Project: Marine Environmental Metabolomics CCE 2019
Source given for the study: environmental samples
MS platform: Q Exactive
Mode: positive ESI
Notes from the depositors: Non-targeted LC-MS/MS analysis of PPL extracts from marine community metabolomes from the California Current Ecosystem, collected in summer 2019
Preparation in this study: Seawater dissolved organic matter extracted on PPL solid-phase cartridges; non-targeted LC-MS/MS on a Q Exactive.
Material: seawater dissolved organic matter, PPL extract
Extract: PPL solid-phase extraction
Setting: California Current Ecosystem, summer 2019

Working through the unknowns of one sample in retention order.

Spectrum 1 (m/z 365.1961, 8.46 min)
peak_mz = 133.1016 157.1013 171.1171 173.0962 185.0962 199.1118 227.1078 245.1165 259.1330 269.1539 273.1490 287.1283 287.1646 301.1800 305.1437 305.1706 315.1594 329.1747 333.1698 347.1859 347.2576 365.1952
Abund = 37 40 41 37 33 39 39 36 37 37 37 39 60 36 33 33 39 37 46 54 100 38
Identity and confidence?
C20H29O6+; most likely C20H28O6 as [M+H]+. No structure assigned.
Assigned peaks: 365.1952: precursor; 347.1859: C20H27O5+; 315.1594: C19H23O4+; 301.1800: C19H25O3+; 287.1646: C18H23O3+; 287.1283: C17H19O4+; 273.1490: C17H21O3+; 269.1539: C18H21O2+; 259.1330: C16H19O3+; 199.1118: C14H15O+; 185.0962: C13H13O+; 171.1171: C13H15+; 157.1013: C12H13+; 133.1016: C10H13+

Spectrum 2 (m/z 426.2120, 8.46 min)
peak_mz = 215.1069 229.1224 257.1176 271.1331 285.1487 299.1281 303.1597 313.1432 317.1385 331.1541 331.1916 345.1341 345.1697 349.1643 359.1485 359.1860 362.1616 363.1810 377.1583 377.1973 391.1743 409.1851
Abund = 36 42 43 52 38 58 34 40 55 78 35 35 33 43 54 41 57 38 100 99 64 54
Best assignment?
Composition C21H32NO8+; not identified further.

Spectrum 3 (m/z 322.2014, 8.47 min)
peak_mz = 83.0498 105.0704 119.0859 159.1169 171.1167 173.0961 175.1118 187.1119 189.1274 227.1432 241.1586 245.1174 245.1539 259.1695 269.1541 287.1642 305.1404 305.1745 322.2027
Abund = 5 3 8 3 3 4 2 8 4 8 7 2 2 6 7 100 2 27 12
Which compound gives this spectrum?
C18H28NO4+; most likely C18H24O4 as [M+NH4]+. No structure assigned.

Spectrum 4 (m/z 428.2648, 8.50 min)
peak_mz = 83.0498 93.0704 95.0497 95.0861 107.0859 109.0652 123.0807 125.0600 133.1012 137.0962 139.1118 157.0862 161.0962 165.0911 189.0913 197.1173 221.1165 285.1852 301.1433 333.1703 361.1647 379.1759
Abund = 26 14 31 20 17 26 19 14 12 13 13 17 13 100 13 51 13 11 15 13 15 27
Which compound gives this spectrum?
C22H38NO7+; most likely C22H37NO7 as [M+H]+. No structure assigned.
Assigned peaks: 333.1703: C19H25O5+; 285.1852: C19H25O2+; 197.1173: C11H17O3+; 189.0913: C12H13O2+; 165.0911: C10H13O2+; 161.0962: C11H13O+; 157.0862: C8H13O3+; 139.1118: C9H15O+; 137.0962: C9H13O+; 133.1012: C10H13+; 125.0600: C7H9O2+; 123.0807: C8H11O+; 109.0652: C7H9O+; 107.0859: C8H11+; 95.0861: C7H11+; 95.0497: C6H7O+; 93.0704: C7H9+; 83.0498: C5H7O+

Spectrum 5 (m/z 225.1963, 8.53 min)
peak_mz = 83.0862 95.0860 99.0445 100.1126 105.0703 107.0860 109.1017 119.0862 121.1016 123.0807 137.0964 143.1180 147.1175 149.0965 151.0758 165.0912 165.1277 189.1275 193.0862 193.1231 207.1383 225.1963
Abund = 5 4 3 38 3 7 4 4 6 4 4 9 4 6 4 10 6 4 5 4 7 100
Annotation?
Tentatively Dicyclohexylurea, O=C(NC1CCCCC1)NC1CCCCC1 (C13H24N2O, [M+H]+).
Structure candidates for C13H24N2O [M+H]+, most likely first: Dicyclohexylurea, O=C(NC1CCCCC1)NC1CCCCC1: 0.70; not listed: 0.30
Assigned peaks: 225.1963: precursor; 165.1277: C11H17O+; 147.1175: C11H15+; 143.1180: C7H15N2O+; 137.0964: C9H13O+; 123.0807: C8H11O+; 121.1016: C9H13+; 119.0862: C9H11+; 109.1017: C8H13+; 107.0860: C8H11+; 105.0703: C8H9+; 100.1126: C6H14N+; 95.0860: C7H11+; 83.0862: C6H11+

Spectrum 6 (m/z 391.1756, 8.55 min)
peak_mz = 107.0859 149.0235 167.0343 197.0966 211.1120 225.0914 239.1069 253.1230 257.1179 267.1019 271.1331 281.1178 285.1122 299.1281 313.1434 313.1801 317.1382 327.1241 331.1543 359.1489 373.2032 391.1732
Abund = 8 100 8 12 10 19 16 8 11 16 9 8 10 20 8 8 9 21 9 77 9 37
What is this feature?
C21H27O7+; most likely C21H26O7 as [M+H]+. No structure assigned.
Assigned peaks: 391.1732: precursor; 331.1543: C19H23O5+; 327.1241: C19H19O5+; 313.1801: C20H25O3+; 299.1281: C18H19O4+; 281.1178: C18H17O3+; 271.1331: C17H19O3+; 257.1179: C16H17O3+; 253.1230: C17H17O2+; 239.1069: C16H15O2+; 225.0914: C15H13O2+; 211.1120: C15H15O+; 197.0966: C14H13O+; 167.0343: C8H7O4+; 149.0235: C8H5O3+; 107.0859: C8H11+

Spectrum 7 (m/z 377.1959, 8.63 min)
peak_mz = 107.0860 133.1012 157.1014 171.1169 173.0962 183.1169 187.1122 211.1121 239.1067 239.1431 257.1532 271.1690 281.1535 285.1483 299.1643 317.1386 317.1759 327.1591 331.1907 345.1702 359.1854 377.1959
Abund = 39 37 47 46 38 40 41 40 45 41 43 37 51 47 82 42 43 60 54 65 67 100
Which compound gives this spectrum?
C21H29O6+; most likely C21H28O6 as [M+H]+. No structure assigned.
Assigned peaks: 377.1959: precursor; 345.1702: C20H25O5+; 331.1907: C20H27O4+; 317.1759: C19H25O4+; 317.1386: C18H21O5+; 239.1431: C17H19O+; 211.1121: C15H15O+; 187.1122: C13H15O+; 183.1169: C14H15+; 171.1169: C13H15+; 157.1014: C12H13+; 133.1012: C10H13+; 107.0860: C8H11+

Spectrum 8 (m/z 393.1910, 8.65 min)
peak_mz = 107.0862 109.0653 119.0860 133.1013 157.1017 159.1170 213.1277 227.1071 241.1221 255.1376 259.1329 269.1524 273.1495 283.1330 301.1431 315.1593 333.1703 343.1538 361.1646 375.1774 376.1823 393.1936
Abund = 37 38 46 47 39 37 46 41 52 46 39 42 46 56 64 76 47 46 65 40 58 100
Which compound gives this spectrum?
C21H29O7+; most likely C21H28O7 as [M+H]+. No structure assigned.
Assigned peaks: 393.1936: precursor; 333.1703: C19H25O5+; 315.1593: C19H23O4+; 273.1495: C17H21O3+; 227.1071: C15H15O2+; 213.1277: C15H17O+; 159.1170: C12H15+; 157.1017: C12H13+; 133.1013: C10H13+; 119.0860: C9H11+; 109.0653: C7H9O+; 107.0862: C8H11+

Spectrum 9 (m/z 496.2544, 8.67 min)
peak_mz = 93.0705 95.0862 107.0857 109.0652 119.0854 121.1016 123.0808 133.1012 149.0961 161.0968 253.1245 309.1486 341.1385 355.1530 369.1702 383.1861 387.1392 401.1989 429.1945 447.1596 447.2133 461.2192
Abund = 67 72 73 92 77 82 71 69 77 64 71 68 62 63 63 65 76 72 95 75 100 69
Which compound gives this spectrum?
C25H38NO9+; most likely C25H34O9 as [M+NH4]+. No structure assigned.
Assigned peaks: 461.2192: C25H33O8+; 401.1989: C23H29O6+; 383.1861: C23H27O5+; 369.1702: C22H25O5+; 161.0968: C11H13O+; 149.0961: C10H13O+; 133.1012: C10H13+; 123.0808: C8H11O+; 121.1016: C9H13+; 119.0854: C9H11+; 109.0652: C7H9O+; 107.0857: C8H11+; 95.0862: C7H11+; 93.0705: C7H9+

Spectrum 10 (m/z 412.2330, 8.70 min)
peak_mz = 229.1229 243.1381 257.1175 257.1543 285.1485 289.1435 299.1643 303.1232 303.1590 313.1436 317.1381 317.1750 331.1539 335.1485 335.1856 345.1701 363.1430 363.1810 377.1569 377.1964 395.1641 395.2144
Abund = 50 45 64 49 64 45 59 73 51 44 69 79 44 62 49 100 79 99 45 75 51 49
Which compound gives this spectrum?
C21H34NO7+; most likely C21H30O7 as [M+NH4]+. No structure assigned.

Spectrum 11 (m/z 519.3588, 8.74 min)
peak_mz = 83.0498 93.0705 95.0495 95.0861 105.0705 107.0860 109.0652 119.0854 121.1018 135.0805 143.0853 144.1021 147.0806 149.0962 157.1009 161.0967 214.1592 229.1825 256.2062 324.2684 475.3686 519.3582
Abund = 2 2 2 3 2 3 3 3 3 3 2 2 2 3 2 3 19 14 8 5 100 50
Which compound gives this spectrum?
Ion formula probably C33H47N2O3+.
Assigned peaks: 519.3582: precursor; 475.3686: C32H47N2O+; 256.2062: C18H26N+; 229.1825: C16H23N+•; 214.1592: C15H20N+

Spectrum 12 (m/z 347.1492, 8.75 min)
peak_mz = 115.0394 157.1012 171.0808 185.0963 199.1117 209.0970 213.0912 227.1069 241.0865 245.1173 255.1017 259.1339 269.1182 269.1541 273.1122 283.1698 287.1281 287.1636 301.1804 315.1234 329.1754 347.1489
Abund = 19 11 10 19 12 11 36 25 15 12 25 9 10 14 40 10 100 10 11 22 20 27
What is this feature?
Ion formula probably C19H23O6+.
Assigned peaks: 347.1489: precursor; 315.1234: C18H19O5+; 287.1281: C17H19O4+; 269.1541: C18H21O2+; 269.1182: C17H17O3+; 259.1339: C16H19O3+; 255.1017: C16H15O3+; 245.1173: C15H17O3+; 241.0865: C15H13O3+; 227.1069: C15H15O2+; 213.0912: C14H13O2+; 209.0970: C15H13O+; 199.1117: C14H15O+; 185.0963: C13H13O+; 171.0808: C12H11O+; 157.1012: C12H13+; 115.0394: C5H7O3+

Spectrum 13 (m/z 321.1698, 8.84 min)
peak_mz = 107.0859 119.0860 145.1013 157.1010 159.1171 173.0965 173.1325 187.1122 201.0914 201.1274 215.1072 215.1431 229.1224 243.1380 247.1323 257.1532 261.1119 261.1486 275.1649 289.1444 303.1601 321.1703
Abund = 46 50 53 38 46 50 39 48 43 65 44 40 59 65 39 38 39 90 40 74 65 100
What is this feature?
C18H25O5+; most likely C18H24O5 as [M+H]+. No structure assigned.
Assigned peaks: 321.1703: precursor; 303.1601: C18H23O4+; 289.1444: C17H21O4+; 275.1649: C17H23O3+; 229.1224: C15H17O2+; 215.1431: C15H19O+; 215.1072: C14H15O2+; 201.1274: C14H17O+; 201.0914: C13H13O2+; 187.1122: C13H15O+; 173.1325: C13H17+; 159.1171: C12H15+; 157.1010: C12H13+; 145.1013: C11H13+; 119.0860: C9H11+; 107.0859: C8H11+

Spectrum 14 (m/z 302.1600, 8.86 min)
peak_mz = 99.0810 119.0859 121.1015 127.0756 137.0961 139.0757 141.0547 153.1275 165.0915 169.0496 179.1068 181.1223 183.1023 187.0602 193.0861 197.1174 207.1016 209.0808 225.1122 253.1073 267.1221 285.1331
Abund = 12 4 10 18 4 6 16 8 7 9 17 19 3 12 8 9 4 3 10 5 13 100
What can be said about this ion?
C14H24NO6+; most likely C14H20O6 as [M+NH4]+. No structure assigned.

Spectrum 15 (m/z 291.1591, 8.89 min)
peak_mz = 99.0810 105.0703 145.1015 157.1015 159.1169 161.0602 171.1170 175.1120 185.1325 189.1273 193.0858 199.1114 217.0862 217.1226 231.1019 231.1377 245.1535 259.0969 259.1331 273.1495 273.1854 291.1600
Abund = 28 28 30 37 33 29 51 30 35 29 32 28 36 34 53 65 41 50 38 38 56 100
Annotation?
Composition C17H23O4+; not identified further.
Assigned peaks: 291.1600: precursor; 273.1495: C17H21O3+; 259.1331: C16H19O3+; 231.1019: C14H15O3+; 217.1226: C14H17O2+; 217.0862: C13H13O3+; 193.0858: C11H13O3+; 189.1273: C13H17O+; 185.1325: C14H17+; 175.1120: C12H15O+; 171.1170: C13H15+; 161.0602: C10H9O2+; 159.1169: C12H15+; 157.1015: C12H13+; 145.1015: C11H13+; 105.0703: C8H9+; 99.0810: C6H11O+

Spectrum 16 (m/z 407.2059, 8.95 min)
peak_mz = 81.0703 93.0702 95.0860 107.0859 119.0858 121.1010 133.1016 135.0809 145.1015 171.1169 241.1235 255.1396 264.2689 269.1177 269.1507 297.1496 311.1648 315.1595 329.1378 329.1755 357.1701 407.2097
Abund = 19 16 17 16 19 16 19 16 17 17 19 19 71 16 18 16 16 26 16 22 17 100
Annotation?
C22H31O7+; most likely C22H30O7 as [M+H]+. No structure assigned. A better scan would help confirm this.
Assigned peaks: 407.2097: precursor; 357.1701: C21H25O5+; 329.1755: C20H25O4+; 315.1595: C19H23O4+; 311.1648: C20H23O3+; 297.1496: C19H21O3+; 255.1396: C17H19O2+; 241.1235: C16H17O2+; 171.1169: C13H15+; 145.1015: C11H13+; 135.0809: C9H11O+; 133.1016: C10H13+; 121.1010: C9H13+; 119.0858: C9H11+; 107.0859: C8H11+; 95.0860: C7H11+; 93.0702: C7H9+; 81.0703: C6H9+

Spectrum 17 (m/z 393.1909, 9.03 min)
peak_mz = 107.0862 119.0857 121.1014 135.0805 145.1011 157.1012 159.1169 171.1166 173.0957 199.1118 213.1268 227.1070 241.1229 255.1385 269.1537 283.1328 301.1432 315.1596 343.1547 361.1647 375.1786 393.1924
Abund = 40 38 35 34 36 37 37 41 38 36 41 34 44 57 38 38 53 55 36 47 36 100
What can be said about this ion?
C21H29O7+; most likely C21H28O7 as [M+H]+. No structure assigned.
Assigned peaks: 393.1924: precursor; 343.1547: C20H23O5+; 315.1596: C19H23O4+; 255.1385: C17H19O2+; 241.1229: C16H17O2+; 227.1070: C15H15O2+; 199.1118: C14H15O+; 159.1169: C12H15+; 157.1012: C12H13+; 145.1011: C11H13+; 135.0805: C9H11O+; 121.1014: C9H13+; 119.0857: C9H11+; 107.0862: C8H11+

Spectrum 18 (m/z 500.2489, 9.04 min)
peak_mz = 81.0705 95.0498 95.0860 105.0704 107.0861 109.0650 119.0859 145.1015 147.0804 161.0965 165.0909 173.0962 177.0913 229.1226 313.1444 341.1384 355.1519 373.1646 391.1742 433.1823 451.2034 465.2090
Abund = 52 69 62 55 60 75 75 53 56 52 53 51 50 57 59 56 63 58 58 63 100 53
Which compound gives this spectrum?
C24H38NO10+; most likely C24H34O10 as [M+NH4]+. No structure assigned.
Assigned peaks: 229.1226: C15H17O2+; 177.0913: C11H13O2+; 165.0909: C10H13O2+; 161.0965: C11H13O+; 147.0804: C10H11O+; 145.1015: C11H13+; 119.0859: C9H11+; 109.0650: C7H9O+; 107.0861: C8H11+; 105.0704: C8H9+; 95.0860: C7H11+; 95.0498: C6H7O+; 81.0705: C6H9+

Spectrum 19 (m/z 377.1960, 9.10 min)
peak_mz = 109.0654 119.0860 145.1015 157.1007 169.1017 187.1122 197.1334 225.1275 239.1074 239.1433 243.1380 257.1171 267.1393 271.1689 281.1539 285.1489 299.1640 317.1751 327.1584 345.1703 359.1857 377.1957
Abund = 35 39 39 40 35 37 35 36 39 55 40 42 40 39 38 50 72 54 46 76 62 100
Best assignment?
C21H29O6+; most likely C21H28O6 as [M+H]+. No structure assigned.
Assigned peaks: 377.1957: precursor; 359.1857: C21H27O5+; 345.1703: C20H25O5+; 317.1751: C19H25O4+; 285.1489: C18H21O3+; 281.1539: C19H21O2+; 267.1393: C18H19O2+; 239.1433: C17H19O+; 225.1275: C16H17O+; 197.1334: C15H17+; 187.1122: C13H15O+; 169.1017: C13H13+; 145.1015: C11H13+; 119.0860: C9H11+; 109.0654: C7H9O+

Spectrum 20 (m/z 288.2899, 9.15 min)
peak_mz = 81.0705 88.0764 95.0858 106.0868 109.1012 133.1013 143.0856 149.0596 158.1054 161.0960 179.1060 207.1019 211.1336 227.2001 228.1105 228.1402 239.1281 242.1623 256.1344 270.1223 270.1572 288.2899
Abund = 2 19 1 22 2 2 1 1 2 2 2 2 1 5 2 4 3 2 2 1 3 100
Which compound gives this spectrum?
Composition C17H38NO2+; not identified further.
Structure candidates for C17H34O2 [M+NH4]+, most likely first: FA 17:0, CCCCCCCCCCCCCCCCC(=O)O: 0.30; Methyl hexadecanoate, CCCCCCCCCCCCCCCC(=O)OC: 0.25; not listed: 0.45
Assigned peaks: 288.2899: precursor; 109.1012: C8H13+; 106.0868: C4H12NO2+; 95.0858: C7H11+; 88.0764: C4H10NO+; 81.0705: C6H9+

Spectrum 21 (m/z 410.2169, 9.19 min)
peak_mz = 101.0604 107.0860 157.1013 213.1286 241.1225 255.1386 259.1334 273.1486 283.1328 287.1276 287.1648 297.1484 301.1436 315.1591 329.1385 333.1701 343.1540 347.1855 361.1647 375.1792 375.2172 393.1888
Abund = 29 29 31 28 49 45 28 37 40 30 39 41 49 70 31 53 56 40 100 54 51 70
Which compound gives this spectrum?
C21H32NO7+; most likely C21H28O7 as [M+NH4]+. No structure assigned.
Assigned peaks: 347.1855: C20H27O5+; 333.1701: C19H25O5+; 329.1385: C19H21O5+; 301.1436: C18H21O4+; 287.1648: C18H23O3+; 259.1334: C16H19O3+; 213.1286: C15H17O+; 157.1013: C12H13+; 107.0860: C8H11+; 101.0604: C5H9O2+

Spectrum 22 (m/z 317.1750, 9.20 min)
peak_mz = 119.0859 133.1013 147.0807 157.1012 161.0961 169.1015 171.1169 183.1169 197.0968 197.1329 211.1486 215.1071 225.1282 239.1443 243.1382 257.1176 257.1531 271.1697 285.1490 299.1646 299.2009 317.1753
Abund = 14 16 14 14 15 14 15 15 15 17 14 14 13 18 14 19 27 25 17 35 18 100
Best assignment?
C19H25O4+; most likely C19H24O4 as [M+H]+. No structure assigned.
Assigned peaks: 317.1753: precursor; 299.1646: C19H23O3+; 285.1490: C18H21O3+; 271.1697: C18H23O2+; 257.1176: C16H17O3+; 243.1382: C16H19O2+; 239.1443: C17H19O+; 225.1282: C16H17O+; 215.1071: C14H15O2+; 211.1486: C16H19+; 197.1329: C15H17+; 197.0968: C14H13O+; 183.1169: C14H15+; 171.1169: C13H15+; 169.1015: C13H13+; 161.0961: C11H13O+; 157.1012: C12H13+; 147.0807: C10H11O+; 133.1013: C10H13+; 119.0859: C9H11+
